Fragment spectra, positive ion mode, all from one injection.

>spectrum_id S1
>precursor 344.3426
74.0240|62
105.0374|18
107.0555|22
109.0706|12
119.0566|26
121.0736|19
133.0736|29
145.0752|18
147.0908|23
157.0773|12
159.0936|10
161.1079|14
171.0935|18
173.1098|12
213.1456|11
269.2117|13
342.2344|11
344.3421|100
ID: Fragments with one fitting formula: 74.0240 C2H4NO2+. No confident formula. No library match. It comes off at 6.8 min.

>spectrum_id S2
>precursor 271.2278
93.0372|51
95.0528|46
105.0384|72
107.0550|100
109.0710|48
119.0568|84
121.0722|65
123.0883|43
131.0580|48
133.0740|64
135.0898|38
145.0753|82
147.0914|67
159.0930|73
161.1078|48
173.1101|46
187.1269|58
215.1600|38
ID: No confident formula. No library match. It comes off at 6.7 min.

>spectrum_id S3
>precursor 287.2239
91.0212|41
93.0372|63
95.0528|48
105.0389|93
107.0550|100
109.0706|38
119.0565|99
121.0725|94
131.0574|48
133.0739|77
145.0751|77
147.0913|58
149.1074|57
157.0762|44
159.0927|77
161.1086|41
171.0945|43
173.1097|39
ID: Fragments with one fitting formula: 149.1074 C9H13N2+. No confident formula. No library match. It comes off at 6.6 min.

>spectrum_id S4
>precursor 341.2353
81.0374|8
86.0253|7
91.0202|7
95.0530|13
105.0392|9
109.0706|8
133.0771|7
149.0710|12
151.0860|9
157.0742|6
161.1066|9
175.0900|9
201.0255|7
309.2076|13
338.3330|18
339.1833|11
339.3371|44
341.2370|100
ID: Neutral losses: CH4O to 309.2076. No confident formula. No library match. It comes off at 6.7 min.

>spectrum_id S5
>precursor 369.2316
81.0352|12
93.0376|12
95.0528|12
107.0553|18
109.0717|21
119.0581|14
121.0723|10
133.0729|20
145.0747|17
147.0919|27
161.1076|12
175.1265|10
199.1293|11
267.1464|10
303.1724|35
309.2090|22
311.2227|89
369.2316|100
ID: Neutral losses: C2H4O2 to 309.2090. No confident formula. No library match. It comes off at 6.8 min.

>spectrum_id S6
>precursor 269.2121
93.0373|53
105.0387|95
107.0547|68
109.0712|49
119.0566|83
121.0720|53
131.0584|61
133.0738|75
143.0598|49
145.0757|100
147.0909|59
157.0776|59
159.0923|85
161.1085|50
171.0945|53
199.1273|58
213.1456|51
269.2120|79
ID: No confident formula. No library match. It comes off at 6.7 min.

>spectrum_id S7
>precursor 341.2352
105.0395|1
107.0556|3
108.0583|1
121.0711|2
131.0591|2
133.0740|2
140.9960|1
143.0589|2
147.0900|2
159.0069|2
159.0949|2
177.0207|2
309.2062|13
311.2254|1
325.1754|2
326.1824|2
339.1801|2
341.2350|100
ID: No confident formula. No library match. It comes off at 6.7 min.

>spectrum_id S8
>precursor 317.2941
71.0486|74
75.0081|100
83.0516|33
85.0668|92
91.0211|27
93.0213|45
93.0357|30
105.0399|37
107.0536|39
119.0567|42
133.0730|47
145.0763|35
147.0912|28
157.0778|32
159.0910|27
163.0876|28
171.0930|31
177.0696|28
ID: Fragments with one fitting formula: 75.0081 C2H3O3+. No confident formula. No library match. It comes off at 6.5 min.

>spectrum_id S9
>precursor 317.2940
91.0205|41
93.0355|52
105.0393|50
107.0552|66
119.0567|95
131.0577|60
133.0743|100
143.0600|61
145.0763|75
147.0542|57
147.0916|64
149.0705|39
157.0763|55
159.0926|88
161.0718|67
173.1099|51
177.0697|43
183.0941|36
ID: No confident formula. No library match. It comes off at 6.6 min.

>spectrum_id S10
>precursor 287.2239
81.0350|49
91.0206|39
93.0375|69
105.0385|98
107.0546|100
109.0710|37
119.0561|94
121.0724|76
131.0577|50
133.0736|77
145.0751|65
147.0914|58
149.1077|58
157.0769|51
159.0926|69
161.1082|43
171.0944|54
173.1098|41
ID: Fragments with one fitting formula: 149.1077 C9H13N2+. No confident formula. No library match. It comes off at 6.6 min.

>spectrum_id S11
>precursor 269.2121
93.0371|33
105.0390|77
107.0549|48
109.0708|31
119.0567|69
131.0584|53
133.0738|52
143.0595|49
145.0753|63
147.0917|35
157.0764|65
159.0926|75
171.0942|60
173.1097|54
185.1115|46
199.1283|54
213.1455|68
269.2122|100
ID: No confident formula. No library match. It comes off at 6.7 min.

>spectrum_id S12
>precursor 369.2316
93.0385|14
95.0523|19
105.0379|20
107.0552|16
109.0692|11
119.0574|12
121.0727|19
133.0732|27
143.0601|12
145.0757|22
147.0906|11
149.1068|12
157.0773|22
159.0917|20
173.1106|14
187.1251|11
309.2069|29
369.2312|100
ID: Fragments with one fitting formula: 149.1068 C9H13N2+, 145.0757 C9H9N2+, 143.0601 C9H7N2+. No confident formula. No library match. It comes off at 6.6 min.

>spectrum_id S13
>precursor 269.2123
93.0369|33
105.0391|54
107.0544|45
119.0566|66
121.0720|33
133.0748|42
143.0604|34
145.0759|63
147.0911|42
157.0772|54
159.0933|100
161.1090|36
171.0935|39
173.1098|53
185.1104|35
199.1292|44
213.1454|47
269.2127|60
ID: No confident formula. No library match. It comes off at 6.5 min.

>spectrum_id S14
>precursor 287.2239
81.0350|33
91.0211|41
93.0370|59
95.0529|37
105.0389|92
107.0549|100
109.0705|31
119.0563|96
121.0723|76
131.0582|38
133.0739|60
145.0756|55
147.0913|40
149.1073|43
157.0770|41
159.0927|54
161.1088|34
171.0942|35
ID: Fragments with one fitting formula: 149.1073 C9H13N2+, 145.0756 C9H9N2+. No confident formula. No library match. It comes off at 6.7 min.

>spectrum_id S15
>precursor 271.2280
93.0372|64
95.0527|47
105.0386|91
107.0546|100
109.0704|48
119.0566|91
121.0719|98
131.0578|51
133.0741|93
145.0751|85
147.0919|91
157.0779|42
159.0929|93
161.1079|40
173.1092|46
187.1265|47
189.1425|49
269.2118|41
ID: No confident formula. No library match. It comes off at 6.7 min.

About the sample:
Organism: Sarcophyton trocheliophorum
MS platform: maXis
Preparation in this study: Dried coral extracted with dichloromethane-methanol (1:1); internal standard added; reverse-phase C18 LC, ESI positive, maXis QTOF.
Sample metadata: latitude and longitude as deposited: 7.54 N, 134.47 E; material: soft coral tissue, dried; method: C18 reverse phase, ESI positive, maXis; extract: dichloromethane-methanol (1:1)
Dataset: Sarcophyton coral samples from Palau
Repository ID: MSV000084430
